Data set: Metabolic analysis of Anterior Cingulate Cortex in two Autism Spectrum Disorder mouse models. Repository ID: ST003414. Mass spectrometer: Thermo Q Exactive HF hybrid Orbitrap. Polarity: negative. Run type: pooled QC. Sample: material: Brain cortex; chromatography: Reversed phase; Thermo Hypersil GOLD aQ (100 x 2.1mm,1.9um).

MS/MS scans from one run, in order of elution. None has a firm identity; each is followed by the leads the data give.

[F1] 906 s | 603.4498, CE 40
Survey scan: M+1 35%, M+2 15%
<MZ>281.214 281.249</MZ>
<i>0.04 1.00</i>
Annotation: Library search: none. Tentative formulas, best first: C33H63O9- (73% of fragment height); C34H59N4O5- (73% of fragment height). Assuming C33H63O9-: peaks explained: 281.249 C18H33O2-, 281.214 C17H29O3-.

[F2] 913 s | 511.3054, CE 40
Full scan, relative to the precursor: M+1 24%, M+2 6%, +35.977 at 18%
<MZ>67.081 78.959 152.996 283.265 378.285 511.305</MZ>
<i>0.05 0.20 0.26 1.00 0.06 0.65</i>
<assignment>"" "O3P-" "C3H6O5P-" "C18H35O2-" "" "C24H48O9P- (precursor)"</assignment>
Annotation: Tentatively the lipid LPG 18:0 (C24H49O9P, [M-H]-). Estimated probability 0.59.

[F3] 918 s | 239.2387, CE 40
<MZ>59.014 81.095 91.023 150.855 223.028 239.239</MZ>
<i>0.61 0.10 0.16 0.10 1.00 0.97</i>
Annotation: Ion formula probably C16H31O-. Another ion of the same compound would help confirm this. Some main peaks are unassigned, so the spectrum may be mixed. The spectrum may be mixed.

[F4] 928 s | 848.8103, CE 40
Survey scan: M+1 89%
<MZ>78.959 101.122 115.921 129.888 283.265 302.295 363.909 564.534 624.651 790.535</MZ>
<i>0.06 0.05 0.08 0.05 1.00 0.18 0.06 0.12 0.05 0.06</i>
<assignment>"" "" "" "" "C18H35O2-" "" "" "" "" ""</assignment>
Annotation: Tentatively CCCCCCCCCCCCCCCCCC(=O)OC(CCCCCCCCCCCCCCC)CC(=O)NC(CO)C(O)CCCCCCCCCCCCCCC or a related isomer (C54H107NO5, [M-H]-). Class: Fatty Acyls. Estimated probability 0.51.

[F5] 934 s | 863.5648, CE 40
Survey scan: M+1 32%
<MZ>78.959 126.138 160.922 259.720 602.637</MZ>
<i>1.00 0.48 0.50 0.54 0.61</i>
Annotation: The ion is C48H81NO10P-. The selected precursor is its M+1 isotope peak.

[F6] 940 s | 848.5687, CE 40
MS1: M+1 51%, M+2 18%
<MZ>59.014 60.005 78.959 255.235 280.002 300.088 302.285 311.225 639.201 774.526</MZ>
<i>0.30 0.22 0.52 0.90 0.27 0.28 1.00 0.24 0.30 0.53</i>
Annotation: The ion is C44H83NO12P-.

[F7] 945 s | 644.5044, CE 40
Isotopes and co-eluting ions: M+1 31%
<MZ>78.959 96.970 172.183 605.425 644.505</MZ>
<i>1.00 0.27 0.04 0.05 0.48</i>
<assignment>"O3P-" "H2O4P-" "" "" "C36H71NO6P- (precursor)"</assignment>
Annotation: Likely the lipid CerP 36:1;O2 (C36H72NO6P, [M-H]-). Estimated probability 0.81.

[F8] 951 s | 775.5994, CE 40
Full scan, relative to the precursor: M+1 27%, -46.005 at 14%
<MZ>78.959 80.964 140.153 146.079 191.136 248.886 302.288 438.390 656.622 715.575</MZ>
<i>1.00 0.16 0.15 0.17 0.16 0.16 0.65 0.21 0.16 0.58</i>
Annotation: Ion formula probably C42H84N2O8P-.

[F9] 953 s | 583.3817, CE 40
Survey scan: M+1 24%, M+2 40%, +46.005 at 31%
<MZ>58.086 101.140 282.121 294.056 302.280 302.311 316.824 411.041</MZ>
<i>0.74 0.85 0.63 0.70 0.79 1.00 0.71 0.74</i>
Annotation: Ion formula probably C28H57NO9P-. The selected precursor is its M+1 isotope peak.

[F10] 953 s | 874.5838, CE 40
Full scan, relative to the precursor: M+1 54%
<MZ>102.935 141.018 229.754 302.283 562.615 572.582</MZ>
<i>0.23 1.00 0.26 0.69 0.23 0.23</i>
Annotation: Ion formula probably C46H85NO12P-. Some main peaks are unassigned, so the spectrum may be mixed.

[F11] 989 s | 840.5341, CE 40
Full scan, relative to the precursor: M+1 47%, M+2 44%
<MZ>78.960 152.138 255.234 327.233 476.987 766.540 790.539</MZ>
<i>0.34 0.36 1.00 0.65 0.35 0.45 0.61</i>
<assignment>"" "" "C16H31O2-" "C22H31O2-" "" "" "C45H77NO8P- (CH3Cl lost)"</assignment>
Annotation: Ion formula probably C46H80ClNO8P-. Estimated probability 0.65.

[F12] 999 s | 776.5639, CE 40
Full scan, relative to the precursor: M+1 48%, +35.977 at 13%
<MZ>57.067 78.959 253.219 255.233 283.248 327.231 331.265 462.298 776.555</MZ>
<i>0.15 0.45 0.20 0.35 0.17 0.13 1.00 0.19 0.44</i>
<assignment>"" "O3P-" "C16H29O2-" "C16H31O2-" "" "C15H36O5P-" "C22H35O2-" "" "C45H79NO7P- (precursor)"</assignment>
Annotation: Tentatively the lipid PE O-40:6 (C45H80NO7P, [M-H]-). A better scan would help confirm this. Estimated probability 0.65.

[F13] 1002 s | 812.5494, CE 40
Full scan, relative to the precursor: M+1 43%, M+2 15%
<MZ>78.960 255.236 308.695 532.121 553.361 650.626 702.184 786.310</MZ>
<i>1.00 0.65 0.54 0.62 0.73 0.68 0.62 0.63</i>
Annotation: Ion formula probably C44H79NO10P-. A better scan would help confirm this. Some main peaks are unassigned, so the spectrum may be mixed.

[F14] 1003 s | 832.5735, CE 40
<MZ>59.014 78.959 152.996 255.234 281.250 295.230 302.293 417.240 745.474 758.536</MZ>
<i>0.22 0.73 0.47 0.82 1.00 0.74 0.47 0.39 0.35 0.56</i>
<assignment>"C2H3O2-" "O3P-" "C3H6O5P-" "C16H31O2-" "C18H33O2-" "C18H31O3-" "" "" "" "C41H77NO9P- (C3H6O2 lost)"</assignment>
Annotation: C44H83NO11P-; most likely C42H80NO9P as [M+CH3COO]-. No structure assigned. Class: Glycerophospholipids. Estimated probability 0.86. The spectrum may be mixed.

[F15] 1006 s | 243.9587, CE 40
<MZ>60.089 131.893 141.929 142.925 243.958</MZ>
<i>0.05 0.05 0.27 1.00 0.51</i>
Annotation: Likely inorganic or metal-containing ion. Estimated probability 0.65.

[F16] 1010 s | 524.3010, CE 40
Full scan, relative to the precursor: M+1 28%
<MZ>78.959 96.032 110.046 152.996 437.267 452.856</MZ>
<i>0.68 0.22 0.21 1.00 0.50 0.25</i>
<assignment>"O3P-" "" "C2H8NO4-" "C3H6O5P-" "" ""</assignment>
Annotation: Likely the lipid LPS 18:0 (C24H48NO9P, [M-H]-). Estimated probability 0.83.

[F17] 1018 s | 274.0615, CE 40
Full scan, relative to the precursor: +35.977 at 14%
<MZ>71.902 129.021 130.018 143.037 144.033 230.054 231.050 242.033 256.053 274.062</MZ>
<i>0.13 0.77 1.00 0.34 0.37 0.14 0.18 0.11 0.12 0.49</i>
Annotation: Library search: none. Formula: undetermined.
